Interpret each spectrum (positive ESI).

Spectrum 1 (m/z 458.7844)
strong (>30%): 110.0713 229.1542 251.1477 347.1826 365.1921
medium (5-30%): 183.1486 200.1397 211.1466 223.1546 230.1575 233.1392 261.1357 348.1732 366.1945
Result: Not annotated. tR 318 s.

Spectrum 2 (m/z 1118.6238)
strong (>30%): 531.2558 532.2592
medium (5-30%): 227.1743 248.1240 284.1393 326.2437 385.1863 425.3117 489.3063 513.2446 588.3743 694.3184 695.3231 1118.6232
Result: Ion formula probably C56H84N11O13+. Some main peaks are unassigned, so the spectrum may be mixed. tR 324 s.

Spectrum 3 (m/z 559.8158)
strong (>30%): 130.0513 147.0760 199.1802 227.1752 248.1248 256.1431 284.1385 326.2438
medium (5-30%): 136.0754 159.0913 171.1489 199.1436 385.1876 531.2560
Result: Low-mass fragments fit 159.0913 C10H11N2+. tR 325 s.

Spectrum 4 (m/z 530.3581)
strong (>30%): 110.0712 [C5H8N3+] 156.0768 [C6H10N3O2+] 530.3577 [C30H48N3O5+ precursor]
medium (5-30%): 157.0786 429.2307 447.2389 465.2462 494.3324 495.3372 512.3480 [C30H46N3O4+ (loss of H2O)] 513.3475
weak (<5%): 277.1189 411.2181 483.2575
Result: Likely His-DCA, CC(CCC(=O)NC(Cc1cnc[nH]1)C(=O)O)C1CCC2C3CCC4CC(O)CCC4(C)C3CC(O)C12C or a close isomer (C30H47N3O5, [M+H]+). Confidence 0.71. tR 333 s.

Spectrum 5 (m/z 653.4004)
strong (>30%): 138.0547 [C7H8NO2+] 168.0652 [C8H10NO3+] 186.0760 [C8H12NO4+] 204.0866 [C8H14NO5+]
medium (5-30%): 126.0546 [C6H8NO2+] 139.0574 144.0648 [C6H10NO3+] 187.0777 205.0884 222.0963 [C8H16NO6+] 414.2988 [C26H40NO3+]
weak (<5%): 169.0695 339.2668 [C24H35O+]
Result: [M+H]+ of C34H56N2O10; a weak lead is CC(=O)NC1C(OC2CCC3(C)C(C2)CC(O)C2C3CCC3(C)C(C(C)CCC(=O)NCC(=O)O)CCC23)OC(CO)C(O)C1O or something close to it. Likely class: Steroids and steroid derivatives. Confidence 0.50. tR 336 s.
Candidates for C34H56N2O10 [M+H]+, with the chance of each: CC(=O)NC1C(OC2CC3CC(O)CCC3(C)C3CCC4(C)C(C(C)CCC(=O)NCC(=O)O)CCC4C23)OC(CO)C(O)C1O 0.30 | CC(=O)NC1C(OC2CCC3(C)C(C2)CC(O)C2C3CCC3(C)C(C(C)CCC(=O)NCC(=O)O)CCC23)OC(CO)C(O)C1O 0.20 | something else 0.50

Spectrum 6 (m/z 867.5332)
strong (>30%): 473.2751
medium (5-30%): 169.1336 [C9H17N2O+] 197.1280 [C10H17N2O2+] 296.1969 [C15H26N3O3+] 297.1988 376.2225 395.2647 474.2784 867.5342 [C45H71N8O9+ precursor]
weak (<5%): 245.1283 367.2696 393.2476 475.2819 572.3442
Result: Ion C45H71N8O9+, likely [M+H]+ of C45H70N8O9; structure open. Confidence 0.81. tR 341 s.

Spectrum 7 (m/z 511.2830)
strong (>30%): 144.1018 [C7H14NO2+] 331.1882 511.2831 [C26H43N2O6S+ precursor]
medium (5-30%): 100.0732 117.0684 130.0857 [C6H12NO2+] 131.0876 [C7H15S+] 187.1472 [C14H19+] 213.1648 [C16H21+] 229.1622 [C13H25OS+] 274.1127 [C15H18N2OS+•] 337.2517 454.3319 455.3327
Result: Ion C26H43N2O6S+, likely [M+H]+ of C26H42N2O6S; structure open. A better scan would help confirm this. Confidence 0.71. tR 346 s.
Candidates for C26H42N2O6S [M+H]+, with the chance of each: Leukotriene d4 methyl ester, CCCCCC=CCC=CC=CC=CC(SCC(N)C(=O)NCC(=O)O)C(O)CCCC(=O)OC 0.25 | something else 0.75

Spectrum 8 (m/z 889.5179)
strong (>30%): 227.1752 [C12H23N2O2+] 302.1501 [C16H20N3O3+] 326.2438 [C17H32N3O3+] 425.3118 588.3743
medium (5-30%): 303.1526 327.2460 376.2231 465.2126 475.2906 489.3058 560.3801 589.3774 889.5178 [C47H69N8O9+ precursor]
Result: [M+H]+ of C47H68N8O9; a weak lead is CC(C)CC(N)C(=O)NC(CC(C)C)C(=O)NC(C(=O)NC(C(=O)NC(Cc1ccc(O)cc1)C(=O)N1CCCC1C(=O)NC(Cc1c[nH]c2ccccc12)C(=O)O)C(C)C)C(C)C or something close to it. Likely class: Polypeptides. Confidence 0.67. tR 347 s.
Candidates for C47H68N8O9 [M+H]+, with the chance of each: CC(C)CC(N)C(=O)NC(CC(C)C)C(=O)NC(C(=O)NC(C(=O)NC(Cc1ccc(O)cc1)C(=O)N1CCCC1C(=O)NC(Cc1c[nH]c2ccccc12)C(=O)O)C(C)C)C(C)C 0.67 | something else 0.33

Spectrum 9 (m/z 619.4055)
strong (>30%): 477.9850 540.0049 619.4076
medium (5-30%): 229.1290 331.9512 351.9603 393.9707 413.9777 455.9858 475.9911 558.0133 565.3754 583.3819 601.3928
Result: Precursor loses H2O to 601.3928, 2 H2O to 583.3819, 3 H2O to 565.3754. tR 352 s.

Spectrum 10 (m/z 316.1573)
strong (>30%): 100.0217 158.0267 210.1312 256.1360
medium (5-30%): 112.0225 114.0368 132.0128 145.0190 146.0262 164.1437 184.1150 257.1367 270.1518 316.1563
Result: Precursor loses CH2O2 to 270.1518, C2H4O2 to 256.1360, C5H8O4 to 184.1150. Candidate ion formulas, none certain: C15H26NO4S+ (82% of fragment height). The first would be C15H25NO4S as [M+H]+. If C15H26NO4S+: fragments: 270.1518 C14H24NO2S+, 256.1360 C13H22NO2S+, 210.1312 C12H20NS+, 184.1150 C10H18NS+, 164.1437 C11H18N+, 158.0267 C6H8NO2S+, 146.0262 C5H8NO2S+, 114.0368 C5H8NS+, 112.0225 C5H6NS+, 100.0217 C4H6NS+. tR 358 s.

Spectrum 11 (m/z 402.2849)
strong (>30%): 155.1424 [C10H19O+] 402.2839 [C21H40NO6+ precursor]
medium (5-30%): 95.0842 107.0860 [C8H11+] 121.1015 [C9H13+] 137.1324 [C10H17+] 144.1014 [C7H14NO2+] 163.1472 [C12H19+] 164.1505 181.1588 [C12H21O+] 199.1670 241.1776 325.2023 [C18H29O5+ (loss of C3H11NO)] 384.2598
Result: Ion C21H40NO6+, likely [M+H]+ of C21H39NO6; structure open. Confidence 0.83. tR 359 s.

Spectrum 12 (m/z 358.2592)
strong (>30%): 95.0853 [C7H11+] 137.1317 [C10H17+] 155.1424 [C10H19O+] 358.2596 [C19H36NO5+ precursor]
medium (5-30%): 93.0717 126.0243 133.1008 [C10H13+] 138.1353 144.1017 [C7H14NO2+] 156.1426 161.1293 281.1812 299.1326 299.1854 [C16H27O5+ (loss of C3H9N)]
Result: Ion C19H36NO5+, likely [M+H]+ of C19H35NO5; structure open. Confidence 0.81. tR 359 s.

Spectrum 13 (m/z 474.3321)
strong (>30%): 210.1355 [C11H18N2O2+•] 299.1355 343.1632 345.2188 402.2846 [C24H38N2O3+•] 420.3005 [C27H38N3O+ (loss of 3 H2O)] 438.3089 [C27H40N3O2+ (loss of 2 H2O)] 474.3300 [C27H44N3O4+ precursor]
medium (5-30%): 183.1083 207.1180 227.1105 295.2224 439.3070 456.3207 [C27H42N3O3+ (loss of H2O)]
Result: Ion formula probably C27H44N3O4+. Confidence 0.52. tR 360 s.

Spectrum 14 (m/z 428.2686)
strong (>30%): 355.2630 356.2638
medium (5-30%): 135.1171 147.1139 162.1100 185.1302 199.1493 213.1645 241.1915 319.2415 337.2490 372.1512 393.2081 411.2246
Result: Low-mass fragments fit 135.1171 C10H15+. tR 367 s.

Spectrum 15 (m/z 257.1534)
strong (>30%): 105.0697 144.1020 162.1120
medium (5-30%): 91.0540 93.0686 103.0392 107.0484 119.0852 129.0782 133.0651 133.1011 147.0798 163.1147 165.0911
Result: Low-mass fragments fit 133.1011 C10H13+, 119.0852 C9H11+, 105.0697 C8H9+, 91.0540 C7H7+. tR 369 s.

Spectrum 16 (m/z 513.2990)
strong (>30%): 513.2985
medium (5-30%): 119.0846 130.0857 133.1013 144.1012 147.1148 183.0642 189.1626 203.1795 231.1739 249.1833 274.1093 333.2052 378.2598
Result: Low-mass fragments fit 133.1013 C10H13+. tR 370 s.

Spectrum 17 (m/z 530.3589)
strong (>30%): 110.0711 [C5H8N3+] 156.0767 [C6H10N3O2+] 512.3479 [C30H46N3O4+ (loss of H2O)] 530.3583 [C30H48N3O5+ precursor]
medium (5-30%): 157.0790 494.3364 [C30H44N3O3+ (loss of 2 H2O)] 495.3399 513.3497
weak (<5%): 466.3392 514.3530
Result: Likely His-DCA, CC(CCC(=O)NC(Cc1cnc[nH]1)C(=O)O)C1CCC2C3CCC4CC(O)CCC4(C)C3CC(O)C12C or a close isomer (C30H47N3O5, [M+H]+). Likely class: Steroids and steroid derivatives. Confidence 0.75. tR 371 s.

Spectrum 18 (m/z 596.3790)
strong (>30%): 138.0541 [C7H8NO2+] 168.0651 [C8H10NO3+] 186.0752 [C8H12NO4+] 204.0861 [C8H14NO5+]
medium (5-30%): 126.0549 [C6H8NO2+] 139.0577 144.0653 [C6H10NO3+] 161.1311 [C12H17+] 169.0684 187.0779 205.0893 357.2780 [C24H37O2+]
weak (<5%): 222.0955 358.2814
Result: [M+H]+ of C32H53NO9; a weak lead is CC(=O)NC1C(OC2CC3C4CCC(C(C)CCC(=O)O)C4(C)CCC3C3(C)CCC(O)CC23)OC(CO)C(O)C1O or something close to it. Likely class: Steroids and steroid derivatives. Confidence 0.52. tR 373 s.
Candidates for C32H53NO9 [M+H]+, with the chance of each: CC(=O)NC1C(OC2CC3C4CCC(C(C)CCC(=O)O)C4(C)CCC3C3(C)CCC(O)CC23)OC(CO)C(O)C1O 0.11 | CC(=O)NC1C(OC2CCC3(C)C(C2)CC(O)C2C3CCC3(C)C(C(C)CCC(=O)O)CCC23)OC(CO)C(O)C1O 0.08 | CC(=O)NC1C(OC2CC3CC(O)CCC3(C)C3CCC4(C)C(C(C)CCC(=O)O)CCC4C23)OC(CO)C(O)C1O 0.05 | CC(=O)NC1C(OC2CCC3(C)C(CCC4C3CC(O)C3(C)C(C(C)CCC(=O)O)CCC43)C2)OC(CO)C(O)C1O 0.05 | CC(=O)NC1C(OC2CCC3(C)C(C2)C(O)CC2C4CCC(C(C)CCC(=O)O)C4(C)CCC23)OC(CO)C(O)C1O 0.04 | something else 0.67

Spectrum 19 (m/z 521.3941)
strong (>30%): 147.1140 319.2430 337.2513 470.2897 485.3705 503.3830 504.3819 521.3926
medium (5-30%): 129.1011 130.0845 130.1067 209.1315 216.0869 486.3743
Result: The ion is C30H53N2O5+. A better scan would help confirm this. tR 377 s.

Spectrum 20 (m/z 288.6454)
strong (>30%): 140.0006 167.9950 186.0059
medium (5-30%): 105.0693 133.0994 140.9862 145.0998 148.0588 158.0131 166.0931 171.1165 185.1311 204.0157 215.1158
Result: Not annotated. tR 380 s.

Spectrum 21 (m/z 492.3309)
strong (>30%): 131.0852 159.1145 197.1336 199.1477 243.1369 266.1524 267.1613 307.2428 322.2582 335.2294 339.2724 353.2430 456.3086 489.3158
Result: Ion formula probably C28H46NO6+. tR 381 s.

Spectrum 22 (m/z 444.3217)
strong (>30%): 137.0593 [C8H9O2+] 444.3214 [C26H42N3O3+ precursor]
medium (5-30%): 95.0595 [C5H7N2+] 112.0863 [C5H10N3+] 138.0642 427.2961 [C26H39N2O3+ (loss of NH3)]
weak (<5%): 96.0628 113.0882 142.0487 [C6H8NO3+] 148.0595 244.1509 320.1505 415.2951 [C25H39N2O3+ (loss of CH3N)] 441.2943
Result: Ion formula probably C26H42N3O3+. Confidence 0.86. tR 381 s.

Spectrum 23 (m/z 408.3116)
strong (>30%): 199.1482 [C15H19+] 209.1329 [C16H17+] 213.1638 [C16H21+] 227.1430 319.2425 [C24H31+ (loss of H11NO4)] 337.2531 [C24H33O+ (loss of H9NO3)] 354.2795 [C24H36NO+ (loss of 3 H2O)]
medium (5-30%): 159.1162 [C12H15+] 185.1312 [C14H17+] 225.1638 227.1792 295.2417 [C22H31+] 338.2550 355.2820
Result: [M+H]+ of C24H41NO4; a weak lead is CC(CCC(N)=O)C1CCC2C3C(O)CC4CC(O)CCC4(C)C3CC(O)C12C or something close to it. Likely class: Steroids and steroid derivatives. Confidence 0.52. tR 386 s.
Candidates for C24H41NO4 [M+H]+, with the chance of each: CC(CCC(N)=O)C1CCC2C3C(O)CC4CC(O)CCC4(C)C3CC(O)C12C 0.43 | CC(CCC(=O)O)C1CCC2C3C(O)CC4CC(N)CCC4(C)C3CC(O)C12C 0.05 | something else 0.52

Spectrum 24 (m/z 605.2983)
strong (>30%): 148.0756 [C9H10NO+] 166.0861 [C9H12NO2+]
medium (5-30%): 149.0789 167.0900 180.1014 [C10H14NO2+] 271.1458 [C21H19+] 273.1623 [C21H21+] 289.1522 291.1702 [C16H23N2O3+] 299.1375 [C17H19N2O3+] 357.1441 [C19H21N2O5+] 478.1957 [C26H28N3O6+] 480.2074 585.2670
Result: Ion C33H41N4O7+, likely [M+H]+ of C33H40N4O7; structure open. Likely class: Tetrapyrroles and derivatives. Confidence 0.84. tR 388 s.

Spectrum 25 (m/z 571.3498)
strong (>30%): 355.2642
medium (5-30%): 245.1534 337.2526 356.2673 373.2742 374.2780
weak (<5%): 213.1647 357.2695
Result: The ion is C30H51O10+. Some main peaks are unassigned, so the spectrum may be mixed. tR 388 s.

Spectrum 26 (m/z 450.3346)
strong (>30%): 154.0980 [C7H12N3O+] 450.3346 [C25H44N3O4+ precursor]
medium (5-30%): 95.0612 [C5H7N2+] 112.0874 [C5H10N3+] 136.0870 [C7H10N3+] 155.1006 391.2959 [C23H39N2O3+ (loss of C2H5NO)] 392.3000 408.3226 [C23H42N3O3+ (loss of C2H2O)] 432.3224 [C25H42N3O3+ (loss of H2O)]
weak (<5%): 113.0719 [C5H9N2O+] 121.1014 [C9H13+] 139.1111 [C9H15O+] 279.1696 [C15H23N2O3+]
Result: Ion formula probably C25H44N3O4+. Confidence 0.59. tR 389 s.

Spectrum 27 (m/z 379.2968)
strong (>30%): 147.0808 [C10H11O+] 163.0750 [C10H11O2+] 203.1051 [C13H15O2+] 245.1904 [C17H25O+] 273.1836 344.2596 [C22H34NO2+ (loss of H2O + NH3)] 361.2861 [C22H37N2O2+ (loss of H2O)]
medium (5-30%): 109.1006 [C8H13+] 131.0854 [C10H11+] 133.1015 [C10H13+] 157.1019 [C12H13+] 175.0741 [C11H11O2+] 227.1801 255.1716 [C13H23N2O3+]
Result: Ion C22H39N2O3+, likely [M+H]+ of C22H38N2O3; structure open. Confidence 0.85. tR 389 s.

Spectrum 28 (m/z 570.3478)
strong (>30%): 355.2647 356.2662 393.2793 516.3156 [C30H46NO4S+ (loss of 3 H2O)]
medium (5-30%): 159.1179 213.1631 [C16H21+] 253.1973 [C16H29S+] 373.2737 514.2986 517.3162 532.3085 534.3273 [C30H48NO5S+ (loss of 2 H2O)] 552.3359 [C30H50NO6S+ (loss of H2O)] 570.3439 [C30H52NO7S+ precursor]
Result: Ion formula probably C30H52NO7S+. Confidence 0.54. tR 391 s.

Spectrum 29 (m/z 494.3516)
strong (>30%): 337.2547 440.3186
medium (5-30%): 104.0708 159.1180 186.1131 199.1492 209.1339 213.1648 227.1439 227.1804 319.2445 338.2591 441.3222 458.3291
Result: Precursor loses 2 H2O to 458.3291, 3 H2O to 440.3186. Low-mass fragments fit 104.0708 C4H10NO2+. tR 392 s.

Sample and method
Listed for the study as a whole: Homo sapiens, Rattus norvegicus
Acquired on: maXis
Preparation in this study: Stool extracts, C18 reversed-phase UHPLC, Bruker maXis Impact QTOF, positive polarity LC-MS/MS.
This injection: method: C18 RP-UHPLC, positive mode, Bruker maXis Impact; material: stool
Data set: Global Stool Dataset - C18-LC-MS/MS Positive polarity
